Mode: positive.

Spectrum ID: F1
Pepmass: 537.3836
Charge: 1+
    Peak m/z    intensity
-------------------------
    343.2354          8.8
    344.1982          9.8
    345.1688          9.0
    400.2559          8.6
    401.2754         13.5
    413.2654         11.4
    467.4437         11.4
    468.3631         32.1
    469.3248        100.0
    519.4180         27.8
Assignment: Ion formula probably C35H51O4+. What was isolated is the M+2 isotope of that ion. Eluted at 11.2 min.

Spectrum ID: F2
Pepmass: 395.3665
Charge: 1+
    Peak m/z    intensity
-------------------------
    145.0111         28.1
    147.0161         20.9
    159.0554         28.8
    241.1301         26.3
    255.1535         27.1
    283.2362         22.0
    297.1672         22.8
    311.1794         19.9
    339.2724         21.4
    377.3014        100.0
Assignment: Ion formula probably C29H47+. This scan alone may not settle the call. Much of the strong signal is not assigned to this ion. Eluted at 11.2 min.

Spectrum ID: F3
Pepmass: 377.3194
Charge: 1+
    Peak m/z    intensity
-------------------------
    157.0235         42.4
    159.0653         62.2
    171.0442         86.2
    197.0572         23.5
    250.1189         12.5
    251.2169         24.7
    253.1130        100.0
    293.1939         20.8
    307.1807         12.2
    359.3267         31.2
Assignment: Ion formula C28H41+; adduct and structure open. This scan alone may not settle the call. Much of the strong signal is not assigned to this ion. Eluted at 11.3 min.

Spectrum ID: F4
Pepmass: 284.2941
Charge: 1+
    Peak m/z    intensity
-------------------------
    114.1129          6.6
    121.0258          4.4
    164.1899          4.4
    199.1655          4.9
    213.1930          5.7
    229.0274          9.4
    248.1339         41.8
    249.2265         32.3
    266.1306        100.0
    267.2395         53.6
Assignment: Ion formula probably C18H38NO+. Much of the strong signal is not assigned to this ion. Eluted at 11.3 min.

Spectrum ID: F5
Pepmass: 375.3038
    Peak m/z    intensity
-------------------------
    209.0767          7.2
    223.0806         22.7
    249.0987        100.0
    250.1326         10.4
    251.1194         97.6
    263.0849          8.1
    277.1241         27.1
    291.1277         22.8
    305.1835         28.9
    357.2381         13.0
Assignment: Ion formula C28H39+; adduct and structure open. This scan alone may not settle the call. Much of the strong signal is not assigned to this ion. Eluted at 11.3 min.

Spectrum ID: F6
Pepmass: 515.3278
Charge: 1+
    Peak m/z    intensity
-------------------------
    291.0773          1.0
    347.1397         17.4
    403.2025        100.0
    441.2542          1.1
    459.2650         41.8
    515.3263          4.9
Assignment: Precursor loses C4H8 to 459.2650. Main product ions: 459.2650 C27H40O4P+, 403.2025 C23H32O4P+, 347.1397 C19H24O4P+. C31H48O4P+; most likely C31H47O4P as [M+H]+. No structure assigned. Eluted at 11.3 min.

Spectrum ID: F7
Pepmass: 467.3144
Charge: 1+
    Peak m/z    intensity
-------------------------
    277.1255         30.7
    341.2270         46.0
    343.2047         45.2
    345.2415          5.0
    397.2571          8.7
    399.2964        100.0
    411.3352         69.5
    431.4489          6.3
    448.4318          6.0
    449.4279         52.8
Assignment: Ion formula probably C30H43O4+. This scan alone may not settle the call. Much of the strong signal is not assigned to this ion. Eluted at 11.3 min.

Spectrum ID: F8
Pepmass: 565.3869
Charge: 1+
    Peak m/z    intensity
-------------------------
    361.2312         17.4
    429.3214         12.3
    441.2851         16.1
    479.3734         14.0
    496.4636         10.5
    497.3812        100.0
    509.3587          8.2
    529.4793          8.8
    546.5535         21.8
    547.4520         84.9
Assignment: Ion formula probably C36H53O5+. This scan alone may not settle the call. Much of the strong signal is not assigned to this ion. Eluted at 11.3 min.

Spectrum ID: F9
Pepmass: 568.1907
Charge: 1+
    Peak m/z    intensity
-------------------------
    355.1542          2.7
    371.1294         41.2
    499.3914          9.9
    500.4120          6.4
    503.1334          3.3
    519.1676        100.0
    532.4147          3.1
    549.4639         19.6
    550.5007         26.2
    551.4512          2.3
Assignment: Reads as siloxane background ion. This scan alone may not settle the call. Eluted at 11.4 min.

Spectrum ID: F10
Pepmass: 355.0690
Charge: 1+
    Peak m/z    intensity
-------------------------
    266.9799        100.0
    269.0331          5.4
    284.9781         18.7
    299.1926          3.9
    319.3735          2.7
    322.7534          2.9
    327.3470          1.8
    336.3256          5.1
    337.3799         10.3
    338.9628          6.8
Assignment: Reads as inorganic or metal-containing ion. This scan alone may not settle the call. Eluted at 11.4 min.

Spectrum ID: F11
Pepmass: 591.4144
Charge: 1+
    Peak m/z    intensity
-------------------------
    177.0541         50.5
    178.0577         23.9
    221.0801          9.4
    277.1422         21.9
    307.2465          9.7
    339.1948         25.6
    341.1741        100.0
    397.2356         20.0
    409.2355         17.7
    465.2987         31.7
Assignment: Candidate ion formulas, none certain: C37H55N2O4+ (86% of fragment height). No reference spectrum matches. Eluted at 11.4 min.

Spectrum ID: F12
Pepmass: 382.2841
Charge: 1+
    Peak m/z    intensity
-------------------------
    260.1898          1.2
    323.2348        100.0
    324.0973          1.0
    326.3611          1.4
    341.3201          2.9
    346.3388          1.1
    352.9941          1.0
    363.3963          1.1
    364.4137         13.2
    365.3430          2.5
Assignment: C24H36N3O+; most likely C24H35N3O as [M+H]+. No structure assigned. Eluted at 11.4 min.
Ranked candidates for C24H35N3O [M+H]+: CC1(C)C2CCC3CC=CC4C(=O)C(CCCCC5CCNC(N)=N5)=C(C2)C341 (in silico), p=13%; other, p=87%

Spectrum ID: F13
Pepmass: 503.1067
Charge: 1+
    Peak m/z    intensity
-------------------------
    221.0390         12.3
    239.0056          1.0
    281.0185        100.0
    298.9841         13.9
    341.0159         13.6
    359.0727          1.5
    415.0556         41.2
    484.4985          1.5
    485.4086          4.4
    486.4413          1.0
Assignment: Reads as siloxane background ion. This scan alone may not settle the call. Eluted at 11.5 min.

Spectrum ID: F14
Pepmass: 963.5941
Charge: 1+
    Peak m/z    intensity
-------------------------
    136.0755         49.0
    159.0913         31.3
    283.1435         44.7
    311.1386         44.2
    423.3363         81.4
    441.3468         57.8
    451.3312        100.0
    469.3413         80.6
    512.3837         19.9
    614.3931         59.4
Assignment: By mass alone: 159.0913 C10H11N2+, 136.0755 C8H10NO+. No formula scored well. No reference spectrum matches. Eluted at 11.5 min.

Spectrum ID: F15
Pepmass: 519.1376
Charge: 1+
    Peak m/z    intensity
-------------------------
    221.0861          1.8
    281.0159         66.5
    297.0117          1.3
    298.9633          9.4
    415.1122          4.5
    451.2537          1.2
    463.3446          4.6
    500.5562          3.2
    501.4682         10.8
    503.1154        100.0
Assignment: Reads as siloxane background ion. This scan alone may not settle the call. Eluted at 11.5 min.

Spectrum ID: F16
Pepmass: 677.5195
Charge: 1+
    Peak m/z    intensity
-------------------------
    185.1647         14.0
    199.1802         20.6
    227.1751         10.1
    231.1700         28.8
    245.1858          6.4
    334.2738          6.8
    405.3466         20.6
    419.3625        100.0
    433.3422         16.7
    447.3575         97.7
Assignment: Candidate ion formulas, none certain: C38H69N4O6+ (97% of fragment height); C36H74N2O7P+ (97% of fragment height). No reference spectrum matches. Eluted at 11.6 min.

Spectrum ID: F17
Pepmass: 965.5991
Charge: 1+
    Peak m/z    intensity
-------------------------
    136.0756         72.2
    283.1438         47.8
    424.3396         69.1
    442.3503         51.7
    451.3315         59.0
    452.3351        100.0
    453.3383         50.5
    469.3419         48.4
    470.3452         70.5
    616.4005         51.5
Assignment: By mass alone: 136.0756 C8H10NO+. No formula scored well. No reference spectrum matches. Eluted at 11.6 min.

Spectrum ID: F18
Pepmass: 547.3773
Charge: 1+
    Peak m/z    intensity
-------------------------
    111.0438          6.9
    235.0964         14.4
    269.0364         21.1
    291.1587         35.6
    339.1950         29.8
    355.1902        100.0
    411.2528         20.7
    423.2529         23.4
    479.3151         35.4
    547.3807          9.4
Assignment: Precursor loses C5H8 to 479.3151. Candidate ion formulas, none certain: C36H51O4+ (90% of fragment height). If C36H51O4+: fragments: 479.3151 C31H43O4+, 355.1902 C22H27O4+, 291.1587 C17H23O4+. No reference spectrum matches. Eluted at 11.6 min.

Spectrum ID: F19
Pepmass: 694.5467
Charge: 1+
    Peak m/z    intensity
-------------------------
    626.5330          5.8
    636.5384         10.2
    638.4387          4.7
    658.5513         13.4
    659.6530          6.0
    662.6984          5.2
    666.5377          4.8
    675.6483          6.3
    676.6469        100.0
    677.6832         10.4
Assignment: Reads as inorganic or metal-containing ion. Eluted at 11.6 min.

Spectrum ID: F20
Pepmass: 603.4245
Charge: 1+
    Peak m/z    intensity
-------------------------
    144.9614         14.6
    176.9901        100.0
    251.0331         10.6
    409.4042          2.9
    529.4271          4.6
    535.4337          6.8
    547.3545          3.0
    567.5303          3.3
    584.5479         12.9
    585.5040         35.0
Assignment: Ion formula probably C36H59O7+. This scan alone may not settle the call. Much of the strong signal is not assigned to this ion. Eluted at 11.7 min.

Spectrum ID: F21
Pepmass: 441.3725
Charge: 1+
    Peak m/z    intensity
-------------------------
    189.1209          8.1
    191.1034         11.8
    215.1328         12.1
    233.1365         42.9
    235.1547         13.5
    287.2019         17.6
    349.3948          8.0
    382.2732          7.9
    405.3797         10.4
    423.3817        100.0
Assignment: Ion formula probably C30H49O2+. This scan alone may not settle the call. Much of the strong signal is not assigned to this ion. Eluted at 11.7 min.

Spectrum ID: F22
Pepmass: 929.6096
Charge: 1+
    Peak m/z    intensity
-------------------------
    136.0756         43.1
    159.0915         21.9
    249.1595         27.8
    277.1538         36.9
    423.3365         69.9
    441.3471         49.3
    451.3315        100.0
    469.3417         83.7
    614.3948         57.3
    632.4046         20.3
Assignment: By mass alone: 159.0915 C10H11N2+, 136.0756 C8H10NO+. No formula scored well. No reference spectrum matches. Eluted at 11.7 min.

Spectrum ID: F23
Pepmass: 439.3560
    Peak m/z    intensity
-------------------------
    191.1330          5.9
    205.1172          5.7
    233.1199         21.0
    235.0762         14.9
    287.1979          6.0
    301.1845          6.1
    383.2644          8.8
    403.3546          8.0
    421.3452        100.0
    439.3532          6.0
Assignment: Precursor loses H2O to 421.3452. C30H47O2+; most likely C30H46O2 as [M+H]+. No structure assigned. Class: Prenol lipids. Eluted at 11.7 min.

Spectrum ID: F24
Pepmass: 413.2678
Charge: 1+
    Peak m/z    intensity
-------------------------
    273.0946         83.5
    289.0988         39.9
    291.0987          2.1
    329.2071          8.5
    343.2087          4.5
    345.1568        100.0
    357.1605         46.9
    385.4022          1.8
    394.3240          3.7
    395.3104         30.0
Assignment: Ion formula C26H37O4+; adduct and structure open. This scan alone may not settle the call. Much of the strong signal is not assigned to this ion. Eluted at 11.8 min.

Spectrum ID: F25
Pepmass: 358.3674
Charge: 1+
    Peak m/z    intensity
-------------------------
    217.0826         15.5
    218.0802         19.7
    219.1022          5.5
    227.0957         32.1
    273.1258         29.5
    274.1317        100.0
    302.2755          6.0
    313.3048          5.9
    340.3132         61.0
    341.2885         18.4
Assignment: Ion formula probably C22H48NO2+. Eluted at 11.8 min.

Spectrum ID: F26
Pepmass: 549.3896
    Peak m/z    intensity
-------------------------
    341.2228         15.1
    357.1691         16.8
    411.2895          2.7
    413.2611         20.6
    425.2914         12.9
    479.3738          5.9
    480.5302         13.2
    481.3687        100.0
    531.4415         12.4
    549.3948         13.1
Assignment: Ion formula probably C36H53O4+. This scan alone may not settle the call. Eluted at 11.8 min.

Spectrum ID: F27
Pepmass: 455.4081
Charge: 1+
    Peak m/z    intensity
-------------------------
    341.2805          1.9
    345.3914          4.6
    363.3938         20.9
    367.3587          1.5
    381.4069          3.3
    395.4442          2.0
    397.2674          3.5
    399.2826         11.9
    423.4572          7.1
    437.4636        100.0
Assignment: Ion formula probably C28H55O4+. This scan alone may not settle the call. Much of the strong signal is not assigned to this ion. Eluted at 11.8 min.

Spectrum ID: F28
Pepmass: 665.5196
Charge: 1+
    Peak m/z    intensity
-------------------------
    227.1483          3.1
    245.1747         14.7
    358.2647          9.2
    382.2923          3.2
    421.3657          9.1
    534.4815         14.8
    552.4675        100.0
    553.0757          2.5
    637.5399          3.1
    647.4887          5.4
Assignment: Ion formula probably C37H69N4O6+. This scan alone may not settle the call. Eluted at 11.8 min.

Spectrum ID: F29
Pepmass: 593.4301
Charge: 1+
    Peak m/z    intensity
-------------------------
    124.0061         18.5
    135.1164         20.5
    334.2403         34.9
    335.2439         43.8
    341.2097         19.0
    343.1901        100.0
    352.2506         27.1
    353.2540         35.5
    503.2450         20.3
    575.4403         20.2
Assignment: By mass alone: 135.1164 C10H15+. Candidate ion formulas, none certain: C37H57N2O4+ (77% of fragment height). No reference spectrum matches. Eluted at 11.9 min.

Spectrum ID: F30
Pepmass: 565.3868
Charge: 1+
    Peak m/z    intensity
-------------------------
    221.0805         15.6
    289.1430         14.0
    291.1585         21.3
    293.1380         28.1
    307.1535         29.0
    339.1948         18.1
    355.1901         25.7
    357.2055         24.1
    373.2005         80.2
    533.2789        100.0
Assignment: Main product ions: 373.2005 C22H29O5+, 307.1535 C17H23O5+. Ion formula C36H53O5+; adduct and structure open. Class: Prenol lipids. Eluted at 11.9 min.

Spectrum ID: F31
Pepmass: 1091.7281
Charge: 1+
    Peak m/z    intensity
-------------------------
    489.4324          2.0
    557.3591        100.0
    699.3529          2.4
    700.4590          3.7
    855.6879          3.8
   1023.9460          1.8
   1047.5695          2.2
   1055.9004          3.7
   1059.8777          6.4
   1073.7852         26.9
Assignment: Ion formula probably C70H100NaO8+. This ion alone may not settle the call. Eluted at 12.0 min.

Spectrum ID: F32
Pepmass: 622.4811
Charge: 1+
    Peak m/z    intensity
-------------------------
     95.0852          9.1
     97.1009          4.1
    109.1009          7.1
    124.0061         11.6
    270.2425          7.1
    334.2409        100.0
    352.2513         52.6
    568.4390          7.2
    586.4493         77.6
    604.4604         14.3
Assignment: By mass alone: 109.1009 C8H13+, 95.0852 C7H11+. No formula scored well. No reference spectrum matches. Eluted at 12.0 min.

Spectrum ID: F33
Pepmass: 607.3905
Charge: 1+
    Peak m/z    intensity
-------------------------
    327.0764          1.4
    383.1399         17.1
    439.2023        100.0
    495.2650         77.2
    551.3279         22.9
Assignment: Precursor loses C4H8 to 551.3279. Fragments: 551.3279 C34H48O4P+, 495.2650 C30H40O4P+, 439.2023 C26H32O4P+, 383.1399 C22H24O4P+. C38H56O4P+; most likely C38H55O4P as [M+H]+. No structure assigned. Eluted at 12.0 min.
Ranked candidates for C38H55O4P [M+H]+: CC(C)(C)c1ccc(OP(=O)(Oc2ccc(C(C)(C)C)cc2C(C)(C)C)Oc2ccc(C(C)(C)C)cc2C(C)(C)C)cc1 (in silico), p=16%; (2-tert-butylphenyl) bis(2,4-ditert-butylphenyl) phosphate, CC(C)(C)c1ccc(OP(=O)(Oc2ccccc2C(C)(C)C)Oc2ccc(C(C)(C)C)cc2C(C)(C)C)c(C(C)(C)C)c1, p=4%; other, p=80%

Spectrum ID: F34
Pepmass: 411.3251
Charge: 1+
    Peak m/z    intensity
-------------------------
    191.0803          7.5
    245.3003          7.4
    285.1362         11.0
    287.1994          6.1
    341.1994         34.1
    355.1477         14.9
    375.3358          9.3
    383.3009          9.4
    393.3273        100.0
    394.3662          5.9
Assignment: Ion formula probably C28H43O2+. This ion alone may not settle the call. Much of the strong signal is not assigned to this ion. Eluted at 12.1 min.

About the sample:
Source given for the study: soil microbial community
Mass spectrometer: LTQ Orbitrap Velos Pro
Time: 20 min after wet-up
Treatment: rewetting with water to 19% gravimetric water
Material: arid grassland soil
Method: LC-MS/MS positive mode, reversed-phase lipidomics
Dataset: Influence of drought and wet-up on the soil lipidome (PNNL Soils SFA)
